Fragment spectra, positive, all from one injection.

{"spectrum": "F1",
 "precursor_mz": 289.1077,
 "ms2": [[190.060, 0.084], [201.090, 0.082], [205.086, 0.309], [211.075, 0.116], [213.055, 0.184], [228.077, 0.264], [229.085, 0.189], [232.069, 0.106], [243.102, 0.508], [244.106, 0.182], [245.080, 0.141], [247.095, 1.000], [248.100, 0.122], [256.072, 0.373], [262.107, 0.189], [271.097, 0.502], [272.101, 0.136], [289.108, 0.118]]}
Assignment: Ion C16H17O5+, likely [M+H]+ of C16H16O5; structure open. Retention time: 3.3 min.
Fragment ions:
- 205.086: C12H13O3+ (C4H4O2 lost)
- 211.075: C14H11O2+ (C2H6O3 lost)
- 213.055: C13H9O3+ (C3H8O2 lost)
- 228.077: C14H12O3+•
- 229.085: C14H13O3+ (C2H4O2 lost)
- 243.102: C15H15O3+ (CH2O2 lost)
- 245.080: C14H13O4+ (C2H4O lost)
- 256.072: C15H12O4+•
- 271.097: C16H15O4+ (H2O lost)
- 289.108: precursor

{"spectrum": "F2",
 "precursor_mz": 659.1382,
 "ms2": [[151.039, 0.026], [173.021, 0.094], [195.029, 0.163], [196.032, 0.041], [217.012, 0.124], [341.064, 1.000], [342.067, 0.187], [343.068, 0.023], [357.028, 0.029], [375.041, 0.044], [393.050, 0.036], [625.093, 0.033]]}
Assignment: Best ion formula, uncertain: C32H28NaO14+. Retention time: 3.3 min.
Fragment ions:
- 173.021: C8H6NaO3+
- 195.029: C9H7O5+

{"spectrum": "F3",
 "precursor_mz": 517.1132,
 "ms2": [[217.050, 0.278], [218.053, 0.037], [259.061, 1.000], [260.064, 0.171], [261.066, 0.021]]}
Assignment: Best ion formula, uncertain: C28H21O10+. Retention time: 3.4 min.
Fragment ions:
- 217.050: C12H9O4+
- 259.061: C14H11O5+

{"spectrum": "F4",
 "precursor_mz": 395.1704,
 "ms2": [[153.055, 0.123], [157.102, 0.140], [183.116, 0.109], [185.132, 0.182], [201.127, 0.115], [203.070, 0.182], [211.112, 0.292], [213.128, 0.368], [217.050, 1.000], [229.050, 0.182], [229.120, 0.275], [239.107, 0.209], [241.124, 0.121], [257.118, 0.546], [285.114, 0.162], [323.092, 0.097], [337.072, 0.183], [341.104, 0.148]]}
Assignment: Ion C20H27O8+, likely [M+H]+ of C20H26O8; structure open. Retention time: 3.5 min.
Ranked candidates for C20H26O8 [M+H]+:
- 0.14 pseudolaric acid B3, COC(=O)C1=CCC23CCC(C(C)(CCC(=O)O)OC2=O)C3(OC(C)=O)CC1
- 0.86 other
Fragment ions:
- 153.055: C8H9O3+
- 183.116: C14H15+
- 185.132: C14H17+
- 201.127: C14H17O+
- 203.070: C12H11O3+
- 211.112: C15H15O+
- 213.128: C15H17O+
- 217.050: C12H9O4+
- 257.118: C16H17O3+

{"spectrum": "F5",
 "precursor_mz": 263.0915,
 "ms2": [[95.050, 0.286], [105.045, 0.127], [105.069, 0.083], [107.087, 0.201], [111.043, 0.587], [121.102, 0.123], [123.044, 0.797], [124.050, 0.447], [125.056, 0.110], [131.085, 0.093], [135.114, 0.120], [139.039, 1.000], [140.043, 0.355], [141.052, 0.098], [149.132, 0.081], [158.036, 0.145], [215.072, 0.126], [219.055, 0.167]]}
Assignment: Composition C14H15O5+; not identified further. This scan alone may not settle the call. Retention time: 3.5 min.
Ranked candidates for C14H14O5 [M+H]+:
- 0.07 6,8-dimethoxy-3-(2-oxopropyl)isochromen-1-one, COc1cc(OC)c2c(=O)oc(CC(C)=O)cc2c1
- 0.03 COc1cc(OC)c2oc(=O)c(CC(C)=O)cc2c1
- 0.90 other
Fragment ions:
- 95.050: C6H7O+
- 105.069: C8H9+
- 111.043: C6H7O2+
- 131.085: C10H11+
- 139.039: C7H7O3+
- 158.036: C10H6O2+•

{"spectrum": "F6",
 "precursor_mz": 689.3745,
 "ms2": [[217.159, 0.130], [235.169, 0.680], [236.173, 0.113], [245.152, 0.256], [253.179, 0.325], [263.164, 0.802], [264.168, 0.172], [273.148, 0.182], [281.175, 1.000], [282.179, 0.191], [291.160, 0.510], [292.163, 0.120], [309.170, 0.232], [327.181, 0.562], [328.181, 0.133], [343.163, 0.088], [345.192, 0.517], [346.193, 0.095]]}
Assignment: Best ion formula, uncertain: C34H57O14+. Another ion of the same compound would help confirm this. Retention time: 3.5 min.
Fragment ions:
- 217.159: C15H21O+
- 235.169: C15H23O2+
- 253.179: C15H25O3+
- 263.164: C16H23O3+
- 273.148: C17H21O3+
- 281.175: C16H25O4+
- 309.170: C17H25O5+
- 327.181: C17H27O6+
- 328.181: C24H24O+•

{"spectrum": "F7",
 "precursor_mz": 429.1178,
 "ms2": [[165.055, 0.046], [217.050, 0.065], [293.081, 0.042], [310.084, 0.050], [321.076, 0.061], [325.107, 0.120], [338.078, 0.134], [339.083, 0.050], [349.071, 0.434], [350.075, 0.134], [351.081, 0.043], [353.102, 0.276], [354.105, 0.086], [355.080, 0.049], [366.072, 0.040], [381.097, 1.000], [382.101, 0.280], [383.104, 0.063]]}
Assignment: Best ion formula, uncertain: C22H21O9+. Retention time: 3.6 min.
Fragment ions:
- 165.055: C9H9O3+
- 217.050: C12H9O4+
- 293.081: C18H13O4+
- 321.076: C19H13O5+
- 325.107: C19H17O5+
- 338.078: C19H14O6+•
- 349.071: C20H13O6+ (C2H8O3 lost)
- 353.102: C20H17O6+ (C2H4O3 lost)
- 355.080: C19H15O7+ (C3H6O2 lost)
- 381.097: C21H17O7+ (CH4O2 lost)

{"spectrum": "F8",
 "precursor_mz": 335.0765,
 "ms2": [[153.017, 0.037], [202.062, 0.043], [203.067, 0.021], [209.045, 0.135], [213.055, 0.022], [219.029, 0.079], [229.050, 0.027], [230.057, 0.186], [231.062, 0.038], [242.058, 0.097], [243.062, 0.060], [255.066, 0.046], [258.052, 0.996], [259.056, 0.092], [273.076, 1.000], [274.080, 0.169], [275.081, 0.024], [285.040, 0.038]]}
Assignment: Tentatively COc1cc(O)cc(C(=O)O)c1Oc1cc(C)cc(O)c1C(=O)O or a related isomer (C16H14O8, [M+H]+). Class: Benzene and substituted derivatives. Retention time: 3.6 min.
Ranked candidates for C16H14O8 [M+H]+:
- 0.24 COc1cc(O)cc(C(=O)O)c1Oc1cc(C)cc(O)c1C(=O)O
- 0.10 Barceloneic acid B, COc1cc(O)c(Oc2cc(C)cc(O)c2C(=O)O)c(C(=O)O)c1
- 0.66 other
Fragment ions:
- 209.045: C10H9O5+
- 219.029: C11H7O5+
- 230.057: C13H10O4+•
- 255.066: C15H11O4+ (CH4O4 lost)
- 258.052: C14H10O5+•
- 273.076: C15H13O5+ (CH2O3 lost)

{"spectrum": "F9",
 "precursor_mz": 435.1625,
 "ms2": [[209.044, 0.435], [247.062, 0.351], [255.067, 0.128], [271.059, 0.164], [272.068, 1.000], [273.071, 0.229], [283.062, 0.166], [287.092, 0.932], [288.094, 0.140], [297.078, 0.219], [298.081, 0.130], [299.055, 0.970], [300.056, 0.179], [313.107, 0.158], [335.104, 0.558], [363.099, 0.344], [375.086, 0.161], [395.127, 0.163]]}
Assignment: Best ion formula, uncertain: C20H28NaO9+. This scan alone may not settle the call. Retention time: 3.6 min.

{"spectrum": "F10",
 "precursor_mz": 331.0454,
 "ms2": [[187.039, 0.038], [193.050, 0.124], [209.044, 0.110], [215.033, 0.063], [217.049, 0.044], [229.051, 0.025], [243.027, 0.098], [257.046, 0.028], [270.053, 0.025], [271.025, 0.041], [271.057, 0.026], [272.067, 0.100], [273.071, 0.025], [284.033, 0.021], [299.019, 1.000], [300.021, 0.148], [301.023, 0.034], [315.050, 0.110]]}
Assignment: Ion C16H11O8+, likely [M+H]+ of C16H10O8; structure open. Retention time: 3.7 min.
Fragment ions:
- 215.033: C12H7O4+
- 217.049: C12H9O4+

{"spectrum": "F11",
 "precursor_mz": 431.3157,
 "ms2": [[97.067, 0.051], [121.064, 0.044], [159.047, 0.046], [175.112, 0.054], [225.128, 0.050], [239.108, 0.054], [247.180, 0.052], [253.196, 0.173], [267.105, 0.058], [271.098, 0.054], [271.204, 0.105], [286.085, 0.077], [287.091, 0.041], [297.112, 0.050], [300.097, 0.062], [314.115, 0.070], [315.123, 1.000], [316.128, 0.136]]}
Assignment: Best ion formula, uncertain: C27H43O4+. Much of the strong signal is not assigned to this ion. Retention time: 3.8 min.

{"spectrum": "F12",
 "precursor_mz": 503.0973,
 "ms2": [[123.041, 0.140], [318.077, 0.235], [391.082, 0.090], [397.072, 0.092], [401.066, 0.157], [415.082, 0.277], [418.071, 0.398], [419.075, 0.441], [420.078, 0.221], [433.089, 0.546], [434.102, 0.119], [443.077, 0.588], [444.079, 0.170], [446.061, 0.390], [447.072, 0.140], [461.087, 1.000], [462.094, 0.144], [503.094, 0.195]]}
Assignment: Best ion formula, uncertain: C27H19O10+. Retention time: 3.8 min.
Fragment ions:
- 391.082: C22H15O7+
- 397.072: C24H13O6+
- 401.066: C23H13O7+
- 415.082: C24H15O7+ (C3H4O3 lost)
- 419.075: C23H15O8+ (C4H4O2 lost)
- 443.077: C25H15O8+ (C2H4O2 lost)
- 446.061: C24H14O9+•
- 447.072: C24H15O9+ (C3H4O lost)
- 461.087: C25H17O9+ (C2H2O lost)
- 462.094: C25H18O9+•
- 503.094: precursor

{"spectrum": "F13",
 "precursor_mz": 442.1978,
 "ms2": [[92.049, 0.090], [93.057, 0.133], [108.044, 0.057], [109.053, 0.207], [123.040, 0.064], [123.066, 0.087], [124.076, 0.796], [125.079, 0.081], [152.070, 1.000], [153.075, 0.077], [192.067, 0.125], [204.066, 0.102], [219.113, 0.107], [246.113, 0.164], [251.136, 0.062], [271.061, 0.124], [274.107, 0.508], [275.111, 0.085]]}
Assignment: Small ions: 152.070 C8H10NO2+, 124.076 C7H10NO+, 123.066 C5H7N4+, 108.044 C6H6NO+, 92.049 C6H6N+. Retention time: 3.9 min.

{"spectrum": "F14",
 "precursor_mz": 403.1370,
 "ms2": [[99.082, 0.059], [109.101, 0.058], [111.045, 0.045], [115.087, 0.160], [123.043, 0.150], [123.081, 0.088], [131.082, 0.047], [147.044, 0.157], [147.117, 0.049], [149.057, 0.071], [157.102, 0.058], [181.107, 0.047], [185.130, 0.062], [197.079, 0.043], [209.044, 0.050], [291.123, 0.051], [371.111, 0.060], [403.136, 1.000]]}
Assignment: Best ion formula, uncertain: C19H24NaO8+. Retention time: 3.9 min.
Fragment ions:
- 109.101: C8H13+
- 111.045: C6H7O2+
- 123.081: C8H11O+
- 147.044: C9H7O2+
- 147.117: C11H15+
- 149.057: C7H10NaO2+
- 181.107: C7H17O5+
- 197.079: C8H14NaO4+
- 209.044: C10H9O5+
- 291.123: C16H19O5+
- 371.111: C18H20NaO7+ (CH4O lost)
- 403.136: precursor

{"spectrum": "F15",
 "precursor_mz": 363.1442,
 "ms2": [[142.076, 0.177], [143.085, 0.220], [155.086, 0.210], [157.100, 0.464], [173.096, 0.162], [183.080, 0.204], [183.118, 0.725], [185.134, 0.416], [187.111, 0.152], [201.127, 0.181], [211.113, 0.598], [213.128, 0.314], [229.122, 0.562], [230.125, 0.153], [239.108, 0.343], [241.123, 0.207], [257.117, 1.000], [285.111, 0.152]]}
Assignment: Ion C19H23O7+, likely [M+H]+ of C19H22O7; structure open. Retention time: 3.9 min.
Fragment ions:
- 143.085: C11H11+
- 155.086: C12H11+
- 157.100: C12H13+
- 173.096: C12H13O+
- 183.080: C13H11O+
- 183.118: C14H15+
- 187.111: C13H15O+
- 201.127: C14H17O+
- 229.122: C15H17O2+
- 241.123: C16H17O2+
- 257.117: C16H17O3+

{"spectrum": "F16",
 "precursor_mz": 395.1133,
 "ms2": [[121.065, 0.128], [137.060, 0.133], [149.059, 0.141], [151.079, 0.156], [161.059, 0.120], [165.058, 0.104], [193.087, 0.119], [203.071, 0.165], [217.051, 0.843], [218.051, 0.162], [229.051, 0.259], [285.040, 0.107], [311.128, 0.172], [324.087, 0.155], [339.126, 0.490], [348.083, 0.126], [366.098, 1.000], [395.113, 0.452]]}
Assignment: Small ions: 121.065 C8H9O+. Retention time: 4.1 min.

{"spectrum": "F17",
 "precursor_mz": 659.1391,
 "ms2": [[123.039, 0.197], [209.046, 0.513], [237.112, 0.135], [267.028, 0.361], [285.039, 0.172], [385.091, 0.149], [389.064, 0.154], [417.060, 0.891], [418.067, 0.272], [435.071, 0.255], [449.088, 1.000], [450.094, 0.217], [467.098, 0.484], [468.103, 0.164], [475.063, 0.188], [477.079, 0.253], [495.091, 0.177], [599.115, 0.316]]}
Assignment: Neutral losses: C2H4O2 to 599.115. Retention time: 4.1 min.

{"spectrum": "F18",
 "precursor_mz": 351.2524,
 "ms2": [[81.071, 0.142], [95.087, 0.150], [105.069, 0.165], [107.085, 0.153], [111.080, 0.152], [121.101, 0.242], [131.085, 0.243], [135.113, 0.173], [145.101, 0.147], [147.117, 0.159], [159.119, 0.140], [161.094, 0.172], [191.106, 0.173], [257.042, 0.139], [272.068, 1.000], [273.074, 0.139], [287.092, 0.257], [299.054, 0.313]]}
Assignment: Best ion formula, uncertain: C21H35O4+. This scan alone may not settle the call. Much of the strong signal is not assigned to this ion. Retention time: 4.2 min.

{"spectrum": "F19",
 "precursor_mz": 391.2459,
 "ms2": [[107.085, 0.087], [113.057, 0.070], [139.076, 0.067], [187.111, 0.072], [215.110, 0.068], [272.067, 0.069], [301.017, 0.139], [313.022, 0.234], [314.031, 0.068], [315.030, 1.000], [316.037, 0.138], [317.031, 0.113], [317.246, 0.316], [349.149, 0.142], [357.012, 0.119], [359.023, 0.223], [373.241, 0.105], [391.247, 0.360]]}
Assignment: Best ion formula, uncertain: C21H36NaO5+. Much of the strong signal is not assigned to this ion. Retention time: 4.2 min.

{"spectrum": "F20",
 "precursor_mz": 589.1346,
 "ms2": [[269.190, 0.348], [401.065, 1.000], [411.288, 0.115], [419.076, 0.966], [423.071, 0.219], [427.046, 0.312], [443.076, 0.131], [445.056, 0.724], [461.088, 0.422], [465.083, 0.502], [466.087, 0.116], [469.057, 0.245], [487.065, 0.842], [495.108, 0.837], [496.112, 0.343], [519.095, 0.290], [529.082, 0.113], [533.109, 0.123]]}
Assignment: Best ion formula, uncertain: C31H25O12+. Retention time: 4.2 min.
Fragment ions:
- 401.065: C23H13O7+
- 419.076: C23H15O8+
- 423.071: C22H15O9+
- 443.076: C25H15O8+
- 445.056: C24H13O9+
- 461.088: C25H17O9+
- 465.083: C24H17O10+
- 487.065: C26H15O10+
- 495.108: C29H19O8+ (C2H6O4 lost)
- 533.109: C28H21O11+ (C3H4O lost)

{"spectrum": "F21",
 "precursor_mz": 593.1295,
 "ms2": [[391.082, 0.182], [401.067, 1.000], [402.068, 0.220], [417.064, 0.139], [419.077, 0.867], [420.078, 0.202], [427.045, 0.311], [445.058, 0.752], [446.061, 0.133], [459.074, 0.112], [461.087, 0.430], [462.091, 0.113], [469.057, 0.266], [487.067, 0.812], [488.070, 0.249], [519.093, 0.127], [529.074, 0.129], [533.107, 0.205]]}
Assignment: Ion C30H25O13+, likely [M+H]+ of C30H24O13; structure open. Retention time: 4.2 min.
Fragment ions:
- 391.082: C22H15O7+
- 401.067: C23H13O7+
- 417.064: C16H17O13+
- 419.077: C23H15O8+
- 461.087: C25H17O9+
- 487.067: C26H15O10+
- 519.093: C27H19O11+ (C3H6O2 lost)
- 533.107: C28H21O11+ (C2H4O2 lost)

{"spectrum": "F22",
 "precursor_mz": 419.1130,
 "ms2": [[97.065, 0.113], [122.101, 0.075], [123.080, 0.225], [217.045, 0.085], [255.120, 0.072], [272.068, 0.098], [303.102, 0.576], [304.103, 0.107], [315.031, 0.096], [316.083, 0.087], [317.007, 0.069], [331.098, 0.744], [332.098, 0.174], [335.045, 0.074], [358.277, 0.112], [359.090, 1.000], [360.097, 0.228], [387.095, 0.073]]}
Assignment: Neutral losses: C2H4O2 to 359.090. Small ions: 97.065 C6H9O+. Retention time: 4.2 min.

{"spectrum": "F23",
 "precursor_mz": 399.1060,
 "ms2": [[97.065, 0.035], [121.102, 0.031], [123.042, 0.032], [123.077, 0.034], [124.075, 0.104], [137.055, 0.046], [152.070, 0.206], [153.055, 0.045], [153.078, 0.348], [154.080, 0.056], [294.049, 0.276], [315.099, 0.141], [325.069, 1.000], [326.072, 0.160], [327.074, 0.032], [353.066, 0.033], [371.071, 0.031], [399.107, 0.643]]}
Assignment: Best ion formula, uncertain: C19H20NaO8+. This scan alone may not settle the call. Retention time: 4.3 min.
Fragment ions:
- 153.055: C8H9O3+
- 294.049: C15H11NaO5+•
- 325.069: C16H14NaO6+ (C3H6O2 lost)
- 399.107: precursor

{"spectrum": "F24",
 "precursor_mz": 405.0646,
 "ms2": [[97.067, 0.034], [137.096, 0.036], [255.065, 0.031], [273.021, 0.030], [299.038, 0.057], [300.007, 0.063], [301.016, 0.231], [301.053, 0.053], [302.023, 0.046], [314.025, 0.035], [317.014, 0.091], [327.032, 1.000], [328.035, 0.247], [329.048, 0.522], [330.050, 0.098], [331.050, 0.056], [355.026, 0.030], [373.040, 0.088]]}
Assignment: No confident match or formula. Retention time: 4.3 min.

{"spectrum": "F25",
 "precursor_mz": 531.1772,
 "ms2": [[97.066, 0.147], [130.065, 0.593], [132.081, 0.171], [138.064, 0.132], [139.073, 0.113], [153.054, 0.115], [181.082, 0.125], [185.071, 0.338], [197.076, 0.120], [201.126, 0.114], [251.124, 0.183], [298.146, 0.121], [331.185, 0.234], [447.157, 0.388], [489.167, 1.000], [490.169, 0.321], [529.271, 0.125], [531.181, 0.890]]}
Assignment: Small ions: 153.054 C8H9O3+, 130.065 C9H8N+. Often a marker: 130.065 (indole methylene); isomers are possible. Retention time: 4.3 min.

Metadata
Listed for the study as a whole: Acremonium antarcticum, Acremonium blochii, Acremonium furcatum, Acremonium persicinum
Mass spectrometer: impact HD
Preparation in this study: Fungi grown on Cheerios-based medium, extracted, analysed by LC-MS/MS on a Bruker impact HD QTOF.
Method: LC-MS/MS, Bruker impact HD
Medium: Cheerios-based medium
Dataset: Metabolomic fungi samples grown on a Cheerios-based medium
Keywords: Metabolomic, fungi, Microbes, Cheerios
Repository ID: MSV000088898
